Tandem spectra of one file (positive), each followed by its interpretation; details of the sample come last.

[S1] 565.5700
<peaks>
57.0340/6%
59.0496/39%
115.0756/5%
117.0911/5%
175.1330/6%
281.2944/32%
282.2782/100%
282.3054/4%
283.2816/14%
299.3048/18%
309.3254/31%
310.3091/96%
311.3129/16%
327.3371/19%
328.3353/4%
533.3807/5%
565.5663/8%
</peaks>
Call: [M+H]+ of C36H72N2O2; probably N-[2-(hexadecanoylamino)ethyl]octadecanamide, CCCCCCCCCCCCCCCCCC(=O)NCCNC(=O)CCCCCCCCCCCCCCC or a near isomer. Class: Fatty Acyls. (p = 0.78). Elutes at 6.5 min.
Chance of each structure for C36H72N2O2 [M+H]+: N-[2-(hexadecanoylamino)ethyl]octadecanamide, CCCCCCCCCCCCCCCCCC(=O)NCCNC(=O)CCCCCCCCCCCCCCC, p=78% | not listed, p=22%
Annotated peaks: 57.0340 = C3H5O+ | 59.0496 = C3H7O+ | 115.0756 = C6H11O2+ | 117.0911 = C6H13O2+ | 281.2944 = C18H37N2+ | 282.2782 = C18H36NO+ | 299.3048 = C18H39N2O+ | 309.3254 = C20H41N2+ | 310.3091 = C20H40NO+ | 327.3371 = C20H43N2O+ | 565.5663 = C36H73N2O2+ precursor

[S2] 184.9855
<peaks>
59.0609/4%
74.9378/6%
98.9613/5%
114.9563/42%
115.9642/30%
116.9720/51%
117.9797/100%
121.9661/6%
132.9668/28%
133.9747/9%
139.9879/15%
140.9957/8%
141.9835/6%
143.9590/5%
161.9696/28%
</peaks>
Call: Likely inorganic or metal-containing ion. (p = 0.80). Elutes at 6.7 min.

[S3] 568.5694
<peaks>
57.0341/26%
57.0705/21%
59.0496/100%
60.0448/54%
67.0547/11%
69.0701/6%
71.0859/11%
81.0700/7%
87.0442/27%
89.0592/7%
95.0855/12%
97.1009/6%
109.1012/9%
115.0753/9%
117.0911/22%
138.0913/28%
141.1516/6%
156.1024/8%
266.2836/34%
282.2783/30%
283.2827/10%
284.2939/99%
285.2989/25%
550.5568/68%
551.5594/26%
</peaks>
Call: Probably Cer 36:0;O2, C36H73NO3, as [M+H]+. (p = 0.77). Elutes at 6.3 min.
Annotated peaks: 57.0341 = C3H5O+ | 57.0705 = C4H9+ | 59.0496 = C3H7O+ | 60.0448 = C2H6NO+ | 67.0547 = C5H7+ | 69.0701 = C5H9+ | 71.0859 = C5H11+ | 81.0700 = C6H9+ | 87.0442 = C4H7O2+ | 95.0855 = C7H11+ | 97.1009 = C7H13+ | 109.1012 = C8H13+ | 115.0753 = C6H11O2+ | 117.0911 = C6H13O2+ | 138.0913 = C8H12NO+ | 156.1024 = C8H14NO2+ | 266.2836 = C18H36N+ | 282.2783 = C18H36NO+ | 284.2939 = C18H38NO+ | 550.5568 = C36H72NO2+ (loss of H2O)

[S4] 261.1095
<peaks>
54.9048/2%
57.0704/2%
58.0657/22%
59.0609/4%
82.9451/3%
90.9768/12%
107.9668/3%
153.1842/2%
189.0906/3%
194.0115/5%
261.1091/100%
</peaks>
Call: Fragments with one fitting formula: 59.0609 C2H7N2+, 58.0657 C3H8N+, 57.0704 C4H9+. Elutes at 6.6 min.

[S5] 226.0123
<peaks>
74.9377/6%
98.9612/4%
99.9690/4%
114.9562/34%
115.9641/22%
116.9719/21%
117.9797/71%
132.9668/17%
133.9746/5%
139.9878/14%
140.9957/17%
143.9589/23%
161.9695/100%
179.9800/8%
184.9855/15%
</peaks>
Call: Likely inorganic or metal-containing ion. (p = 0.80). Elutes at 6.3 min.

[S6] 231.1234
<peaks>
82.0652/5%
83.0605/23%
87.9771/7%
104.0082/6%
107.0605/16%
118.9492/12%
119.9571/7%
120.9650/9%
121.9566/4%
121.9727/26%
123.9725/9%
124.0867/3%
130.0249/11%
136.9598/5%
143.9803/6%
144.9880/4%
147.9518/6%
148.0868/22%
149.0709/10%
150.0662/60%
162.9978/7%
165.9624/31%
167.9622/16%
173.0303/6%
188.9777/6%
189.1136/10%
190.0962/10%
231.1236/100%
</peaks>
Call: The ion is C12H15N4O+. A better scan would help confirm this. Elutes at 6.4 min.

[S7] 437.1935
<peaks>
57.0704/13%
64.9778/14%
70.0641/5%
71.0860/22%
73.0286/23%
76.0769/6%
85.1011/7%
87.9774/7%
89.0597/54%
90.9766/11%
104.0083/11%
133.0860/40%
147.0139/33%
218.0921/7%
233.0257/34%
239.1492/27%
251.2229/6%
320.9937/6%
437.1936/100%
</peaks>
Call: Fragments with one fitting formula: 89.0597 C4H9O2+, 85.1011 C6H13+, 73.0286 C3H5O2+, 71.0860 C5H11+, 70.0641 C4H8N+, 57.0704 C4H9+. Elutes at 6.6 min.

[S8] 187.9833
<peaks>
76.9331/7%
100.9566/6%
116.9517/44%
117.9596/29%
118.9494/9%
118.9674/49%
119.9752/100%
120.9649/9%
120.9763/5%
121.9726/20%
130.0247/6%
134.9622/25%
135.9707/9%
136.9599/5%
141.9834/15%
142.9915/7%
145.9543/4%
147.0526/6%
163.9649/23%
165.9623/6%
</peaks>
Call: Likely inorganic or metal-containing ion. (p = 0.80). Elutes at 6.4 min.

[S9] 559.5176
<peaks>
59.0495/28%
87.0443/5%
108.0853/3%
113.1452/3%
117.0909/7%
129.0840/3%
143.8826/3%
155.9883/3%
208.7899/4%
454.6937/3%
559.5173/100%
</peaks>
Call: Best ion formula, uncertain: C36H67N2O2+. A better scan would help confirm this. (p = 0.67). Elutes at 6.4 min.
Annotated peaks: 59.0495 = C3H7O+ | 87.0443 = C4H7O2+ | 117.0909 = C6H13O2+ | 559.5173 = C36H67N2O2+ precursor

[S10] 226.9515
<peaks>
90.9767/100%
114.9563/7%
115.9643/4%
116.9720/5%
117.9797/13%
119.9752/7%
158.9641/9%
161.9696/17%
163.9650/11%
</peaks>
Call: Likely inorganic or metal-containing ion. (p = 0.80). Elutes at 6.7 min.

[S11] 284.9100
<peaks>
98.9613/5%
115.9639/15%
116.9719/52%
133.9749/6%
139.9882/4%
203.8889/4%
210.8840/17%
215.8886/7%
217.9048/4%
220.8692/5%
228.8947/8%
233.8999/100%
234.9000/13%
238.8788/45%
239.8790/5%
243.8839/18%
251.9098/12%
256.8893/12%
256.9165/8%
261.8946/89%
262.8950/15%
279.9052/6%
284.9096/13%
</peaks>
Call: Likely inorganic or metal-containing ion. (p = 0.80). Elutes at 6.3 min.

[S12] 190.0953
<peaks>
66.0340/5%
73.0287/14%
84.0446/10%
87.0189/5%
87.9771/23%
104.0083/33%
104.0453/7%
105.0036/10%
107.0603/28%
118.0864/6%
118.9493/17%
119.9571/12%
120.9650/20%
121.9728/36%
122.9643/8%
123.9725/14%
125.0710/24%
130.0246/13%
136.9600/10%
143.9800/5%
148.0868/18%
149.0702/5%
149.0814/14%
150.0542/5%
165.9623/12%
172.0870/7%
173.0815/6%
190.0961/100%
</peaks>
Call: Fragments with one fitting formula: 118.0864 C5H12NO2+, 107.0603 C6H7N2+, 84.0446 C4H6NO+, 66.0340 C4H4N+. Elutes at 6.4 min.

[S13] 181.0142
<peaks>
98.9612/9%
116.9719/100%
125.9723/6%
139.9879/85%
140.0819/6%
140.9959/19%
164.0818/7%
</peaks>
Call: Likely nickel adduct ion: NiC6H9N3+. (p = 0.54). Elutes at 6.3 min.

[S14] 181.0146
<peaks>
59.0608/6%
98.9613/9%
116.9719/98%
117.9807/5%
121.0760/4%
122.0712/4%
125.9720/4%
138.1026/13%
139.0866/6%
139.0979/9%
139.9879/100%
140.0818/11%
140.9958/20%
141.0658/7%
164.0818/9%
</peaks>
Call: Likely nickel adduct ion: NiC6H9N3+. (p = 0.54). Elutes at 6.7 min.

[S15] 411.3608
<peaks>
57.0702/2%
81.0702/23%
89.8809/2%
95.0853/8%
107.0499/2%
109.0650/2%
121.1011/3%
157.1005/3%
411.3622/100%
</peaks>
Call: [M+H]+ of C29H46O; best candidate, uncertain: Stigmasta-3,5-dien-7-one, CCC(CCC(C)C1CCC2C3C(=O)C=C4C=CCCC4(C)C3CCC12C)C(C)C. Class: Steroids and steroid derivatives. (p = 0.52). Elutes at 6.2 min.
Chance of each structure for C29H46O [M+H]+: Stigmasta-3,5-dien-7-one, CCC(CCC(C)C1CCC2C3C(=O)C=C4C=CCCC4(C)C3CCC12C)C(C)C, p=52% | Stigmasta-4,6-dien-3-one, CCC(CCC(C)C1CCC2C3C=CC4=CC(=O)CCC4(C)C3CCC12C)C(C)C, p=6% | CCC(CCC(C)C1CCC2C3CC(=O)C4=CC=CCC4(C)C3CCC12C)C(C)C, p=5% | not listed, p=37%
Annotated peaks: 57.0702 = C4H9+ | 81.0702 = C6H9+ | 95.0853 = C7H11+ | 107.0499 = C7H7O+ | 109.0650 = C7H9O+ | 121.1011 = C9H13+ | 157.1005 = C12H13+ | 411.3622 = C29H47O+ precursor

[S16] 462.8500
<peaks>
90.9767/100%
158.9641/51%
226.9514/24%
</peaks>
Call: Likely salt cluster ion: C4H8O10Cl2Na6K+. (p = 0.87). Elutes at 6.6 min.

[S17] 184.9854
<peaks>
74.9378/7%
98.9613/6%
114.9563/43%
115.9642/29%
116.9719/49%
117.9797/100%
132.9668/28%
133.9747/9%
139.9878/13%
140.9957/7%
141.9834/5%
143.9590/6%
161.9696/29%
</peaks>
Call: Likely inorganic or metal-containing ion. (p = 0.80). Elutes at 6.3 min.

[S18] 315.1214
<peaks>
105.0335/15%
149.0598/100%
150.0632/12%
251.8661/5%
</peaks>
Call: [M+H]+ of C18H18O5, probably Diethylene glycol dibenzoate, O=C(OCCOCCOC(=O)c1ccccc1)c1ccccc1. (p = 0.84). Elutes at 6.5 min.
Chance of each structure for C18H18O5 [M+H]+: Diethylene glycol dibenzoate, O=C(OCCOCCOC(=O)c1ccccc1)c1ccccc1, p=84% | not listed, p=16%
Annotated peaks: 105.0335 = C7H5O+ benzoyl | 149.0598 = C9H9O2+ (loss of C9H10O3)

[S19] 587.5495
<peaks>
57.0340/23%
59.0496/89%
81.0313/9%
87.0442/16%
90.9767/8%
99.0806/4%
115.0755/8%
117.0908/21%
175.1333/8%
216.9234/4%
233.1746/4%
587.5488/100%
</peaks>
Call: Likely inorganic or metal-containing ion. A better scan would help confirm this. (p = 0.70). Elutes at 6.7 min.

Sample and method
Sample origin: Homo sapiens
Instrument: Q Exactive
Time: day 3
Extract: ethanol-water (9:1)
Material: arm skin swab
Method: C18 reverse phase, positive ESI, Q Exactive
Keywords: SEED, untargeted metabolomics, fecal
